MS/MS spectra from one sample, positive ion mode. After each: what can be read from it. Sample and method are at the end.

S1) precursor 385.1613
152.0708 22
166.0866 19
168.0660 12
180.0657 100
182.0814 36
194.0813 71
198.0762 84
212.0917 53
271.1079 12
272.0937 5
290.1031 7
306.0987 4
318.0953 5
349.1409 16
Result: Neutral losses: 2 H2O to 349.1409, C8H13NO5 to 182.0814. By mass alone: 168.0660 C8H10NO3+, 166.0866 C9H12NO2+, 152.0708 C8H10NO2+. Ranked ion formulas (unconfirmed): C17H25N2O8+ (90% of fragment height). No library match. tR 53 s.

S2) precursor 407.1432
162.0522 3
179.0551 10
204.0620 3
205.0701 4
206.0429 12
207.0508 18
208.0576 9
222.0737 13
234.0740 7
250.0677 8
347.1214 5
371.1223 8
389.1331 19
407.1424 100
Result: Neutral losses: H2O to 389.1331, 2 H2O to 371.1223, C2H4O2 to 347.1214. Ranked ion formulas (unconfirmed): C17H24N2NaO8+ (91% of fragment height). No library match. tR 45 s.

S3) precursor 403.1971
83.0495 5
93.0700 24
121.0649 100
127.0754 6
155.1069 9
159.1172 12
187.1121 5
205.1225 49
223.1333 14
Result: Neutral losses: C6H12O6 to 223.1333. Likely formula C19H30O9 ([M+H]+, ion C19H31O9+). tR 80 s.

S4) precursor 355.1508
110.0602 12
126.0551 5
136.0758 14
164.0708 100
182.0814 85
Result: Ion formula probably C16H23N2O7+. This ion alone may not settle the call. tR 32 s.

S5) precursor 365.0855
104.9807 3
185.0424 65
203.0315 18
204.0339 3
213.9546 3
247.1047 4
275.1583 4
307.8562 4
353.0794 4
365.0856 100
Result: Neutral losses: C6H10O5 to 203.0315. Ion formula probably C15H18NaO9+. A better scan would help confirm this. tR 63 s.
Chance of each structure for C15H18O9 [M+Na]+: 22% Caffeic acid 3-glucoside, O=C(O)C=Cc1ccc(O)c(OC2OC(CO)C(O)C(O)C2O)c1 | 5% O=C(O)C(=Cc1ccc(O)cc1)OC1OC(CO)C(O)C(O)C1O | 73% something else

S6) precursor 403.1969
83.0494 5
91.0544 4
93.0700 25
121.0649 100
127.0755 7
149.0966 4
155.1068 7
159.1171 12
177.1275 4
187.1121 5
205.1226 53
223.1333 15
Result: Neutral losses: C6H12O6 to 223.1333. Likely formula C19H30O9 ([M+H]+, ion C19H31O9+). tR 90 s.

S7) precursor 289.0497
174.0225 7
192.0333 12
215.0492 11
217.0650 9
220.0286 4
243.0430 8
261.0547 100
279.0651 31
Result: Neutral losses: CO to 261.0547, C2H2O3 to 215.0492. No formula scored well. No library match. tR 60 s.

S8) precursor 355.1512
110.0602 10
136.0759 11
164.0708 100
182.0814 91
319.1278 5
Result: By mass alone: 136.0759 C8H10NO+, 110.0602 C6H8NO+. Ranked ion formulas (unconfirmed): C16H23N2O7+ (87% of fragment height). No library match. tR 57 s.

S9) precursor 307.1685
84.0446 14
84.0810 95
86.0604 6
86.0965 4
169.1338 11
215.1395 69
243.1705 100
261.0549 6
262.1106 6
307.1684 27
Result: By mass alone: 169.1338 C9H17N2O+, 86.0604 C4H8NO+, 84.0810 C5H10N+, 84.0446 C4H6NO+. Ranked ion formulas (unconfirmed): C13H27N2O4S+ (93% of fragment height). If right, neutral C13H26N2O4S, [M+H]+. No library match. tR 65 s.

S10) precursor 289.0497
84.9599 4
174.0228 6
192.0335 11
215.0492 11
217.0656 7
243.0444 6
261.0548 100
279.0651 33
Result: Neutral losses: CO to 261.0548, C2H2O3 to 215.0492. No formula scored well. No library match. tR 71 s.

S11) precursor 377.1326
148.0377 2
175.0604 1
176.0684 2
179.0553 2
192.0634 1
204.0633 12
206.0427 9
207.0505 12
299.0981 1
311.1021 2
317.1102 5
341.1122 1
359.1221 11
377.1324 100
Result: Neutral losses: H2O to 359.1221, C2H4O2 to 317.1102. Ranked ion formulas (unconfirmed): C16H22N2NaO7+ (89% of fragment height). If right, neutral C16H22N2O7, [M+Na]+. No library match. tR 44 s.

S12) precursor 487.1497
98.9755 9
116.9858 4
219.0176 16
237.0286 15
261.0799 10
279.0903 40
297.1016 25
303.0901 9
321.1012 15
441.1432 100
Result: Neutral losses: CH2O2 to 441.1432. Ranked ion formulas (unconfirmed): C18H33O11P2+ (83% of fragment height). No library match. tR 83 s.

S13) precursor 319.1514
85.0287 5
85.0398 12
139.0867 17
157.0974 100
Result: Neutral losses: C6H10O5 to 157.0974, C6H12O6 to 139.0867. Ion formula probably C13H23N2O7+. tR 36 s.

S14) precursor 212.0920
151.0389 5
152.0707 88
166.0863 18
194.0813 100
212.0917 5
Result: Neutral losses: H2O to 194.0813, CH2O2 to 166.0863, C2H4O2 to 152.0707. Likely formula C10H13NO4 ([M+H]+, ion C10H14NO4+). tR 82 s.
Chance of each structure for C10H13NO4 [M+H]+: 12% Farinomalein, CC(C)C1=CC(=O)N(CCC(=O)O)C1=O | 3% 6-Maleimidocaproic acid, O=C(O)CCCCCN1C(=O)C=CC1=O | 85% something else

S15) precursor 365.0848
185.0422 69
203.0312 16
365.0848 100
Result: Neutral losses: C6H10O5 to 203.0312. Likely formula C15H18O9 ([M+Na]+, ion C15H18NaO9+). tR 84 s.
Chance of each structure for C15H18O9 [M+Na]+: 13% Caffeic acid 3-glucoside, O=C(O)C=Cc1ccc(O)c(OC2OC(CO)C(O)C(O)C2O)c1 | 7% Glucocaffeic acid, O=C(O)C=Cc1ccc(OC2OC(CO)C(O)C(O)C2O)c(O)c1 | 4% O=C(O)C(=Cc1ccc(O)cc1)OC1OC(CO)C(O)C(O)C1O | 4% CC(=O)OC(=O)c1ccccc1OC1OC(CO)C(O)C(O)C1O | 72% something else

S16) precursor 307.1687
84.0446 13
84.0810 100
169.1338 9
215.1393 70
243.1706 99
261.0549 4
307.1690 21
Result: By mass alone: 169.1338 C9H17N2O+, 84.0810 C5H10N+, 84.0446 C4H6NO+. Ranked ion formulas (unconfirmed): C13H27N2O4S+ (88% of fragment height). If right, neutral C13H26N2O4S, [M+H]+. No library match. tR 76 s.

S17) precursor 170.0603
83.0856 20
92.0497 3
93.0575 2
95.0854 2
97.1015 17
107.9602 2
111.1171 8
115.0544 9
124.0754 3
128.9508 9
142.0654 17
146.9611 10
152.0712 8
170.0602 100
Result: Neutral losses: CO to 142.0654. The ion is C11H8NO+. tR 66 s.

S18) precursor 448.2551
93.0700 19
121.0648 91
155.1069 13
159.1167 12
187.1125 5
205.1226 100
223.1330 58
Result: Ion formula probably C21H38NO9+. tR 81 s.

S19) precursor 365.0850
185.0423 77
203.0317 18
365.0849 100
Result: Neutral losses: C6H10O5 to 203.0317. Likely formula C15H18O9 ([M+Na]+, ion C15H18NaO9+). tR 68 s.
Chance of each structure for C15H18O9 [M+Na]+: 23% Caffeic acid 3-glucoside, O=C(O)C=Cc1ccc(O)c(OC2OC(CO)C(O)C(O)C2O)c1 | 7% Glucocaffeic acid, O=C(O)C=Cc1ccc(OC2OC(CO)C(O)C(O)C2O)c(O)c1 | 3% CC(=O)OC(=O)c1ccccc1OC1OC(CO)C(O)C(O)C1O | 67% something else

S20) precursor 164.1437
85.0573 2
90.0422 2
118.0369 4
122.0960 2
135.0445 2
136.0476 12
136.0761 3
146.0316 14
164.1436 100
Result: Neutral losses: C3H6 to 122.0960. Ion formula probably C11H18N+. A better scan would help confirm this. tR 88 s.

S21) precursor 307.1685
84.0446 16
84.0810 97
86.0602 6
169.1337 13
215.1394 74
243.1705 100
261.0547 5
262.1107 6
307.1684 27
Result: By mass alone: 169.1337 C9H17N2O+, 86.0602 C4H8NO+, 84.0810 C5H10N+, 84.0446 C4H6NO+. Ranked ion formulas (unconfirmed): C13H27N2O4S+ (95% of fragment height). If right, neutral C13H26N2O4S, [M+H]+. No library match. tR 70 s.

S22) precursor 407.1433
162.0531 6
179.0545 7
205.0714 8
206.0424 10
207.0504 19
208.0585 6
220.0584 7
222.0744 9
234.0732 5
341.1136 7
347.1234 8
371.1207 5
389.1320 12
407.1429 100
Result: Neutral losses: H2O to 389.1320. No formula scored well. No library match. tR 40 s.

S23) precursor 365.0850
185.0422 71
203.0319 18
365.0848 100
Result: Neutral losses: C6H10O5 to 203.0319. Tentatively Caffeic acid hexoside, O=C(C=Cc1ccc(O)c(O)c1)OC1OC(CO)C(O)C(O)C1O or a related isomer (C15H18O9, [M+Na]+). tR 79 s.
Chance of each structure for C15H18O9 [M+Na]+: 28% Caffeic acid hexoside, O=C(C=Cc1ccc(O)c(O)c1)OC1OC(CO)C(O)C(O)C1O | 6% Caffeic acid 3-glucoside, O=C(O)C=Cc1ccc(O)c(OC2OC(CO)C(O)C(O)C2O)c1 | 6% Glucocaffeic acid, O=C(O)C=Cc1ccc(OC2OC(CO)C(O)C(O)C2O)c(O)c1 | 5% O=C(O)C(=Cc1ccc(O)cc1)OC1OC(CO)C(O)C(O)C1O | 55% something else

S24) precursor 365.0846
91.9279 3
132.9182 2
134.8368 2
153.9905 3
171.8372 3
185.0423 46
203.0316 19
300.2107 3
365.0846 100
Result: Neutral losses: C6H10O5 to 203.0316. Ion formula probably C15H18NaO9+. tR 89 s.
Chance of each structure for C15H18O9 [M+Na]+: 11% Caffeic acid 3-glucoside, O=C(O)C=Cc1ccc(O)c(OC2OC(CO)C(O)C(O)C2O)c1 | 6% Glucocaffeic acid, O=C(O)C=Cc1ccc(OC2OC(CO)C(O)C(O)C2O)c(O)c1 | 3% O=C(O)C(=Cc1ccc(O)cc1)OC1OC(CO)C(O)C(O)C1O | 80% something else

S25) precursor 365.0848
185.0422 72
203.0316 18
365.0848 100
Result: Neutral losses: C6H10O5 to 203.0316. Likely formula C15H18O9 ([M+Na]+, ion C15H18NaO9+). tR 73 s.
Chance of each structure for C15H18O9 [M+Na]+: 25% Caffeic acid 3-glucoside, O=C(O)C=Cc1ccc(O)c(OC2OC(CO)C(O)C(O)C2O)c1 | 7% Glucocaffeic acid, O=C(O)C=Cc1ccc(OC2OC(CO)C(O)C(O)C2O)c(O)c1 | 4% O=C(O)C(=Cc1ccc(O)cc1)OC1OC(CO)C(O)C(O)C1O | 64% something else

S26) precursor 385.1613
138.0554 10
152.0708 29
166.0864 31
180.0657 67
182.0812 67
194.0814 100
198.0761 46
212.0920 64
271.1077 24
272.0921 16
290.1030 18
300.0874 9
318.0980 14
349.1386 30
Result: Neutral losses: C8H13NO5 to 182.0812. By mass alone: 152.0708 C8H10NO2+, 138.0554 C7H8NO2+. Ranked ion formulas (unconfirmed): C17H25N2O8+ (97% of fragment height). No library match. tR 48 s.

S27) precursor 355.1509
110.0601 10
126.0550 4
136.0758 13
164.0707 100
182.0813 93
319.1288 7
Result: Ion formula probably C16H23N2O7+. This ion alone may not settle the call. tR 52 s.

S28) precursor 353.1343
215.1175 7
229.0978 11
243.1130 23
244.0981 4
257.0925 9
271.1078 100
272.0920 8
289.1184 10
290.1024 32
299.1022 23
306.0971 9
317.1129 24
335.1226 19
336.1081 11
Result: Neutral losses: NH3 to 336.1081, H2O to 335.1226, 2 H2O to 317.1129, 3 H2O to 299.1022. Likely formula C16H20N2O7 ([M+H]+, ion C16H21N2O7+). tR 81 s.

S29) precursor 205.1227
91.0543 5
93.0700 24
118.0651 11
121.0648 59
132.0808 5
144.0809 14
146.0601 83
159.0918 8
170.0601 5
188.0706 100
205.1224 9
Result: The ion is C13H17O2+. A better scan would help confirm this. Much of the strong signal is not assigned to this ion. tR 82 s.

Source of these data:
Sample origin: Cucumis melo (melon)
MS platform: Q Exactive
Sample: material: leaves; treatment: Bacillus subtilis triple mutant alone; time: 5 days
Study: bacterized leaves
Repository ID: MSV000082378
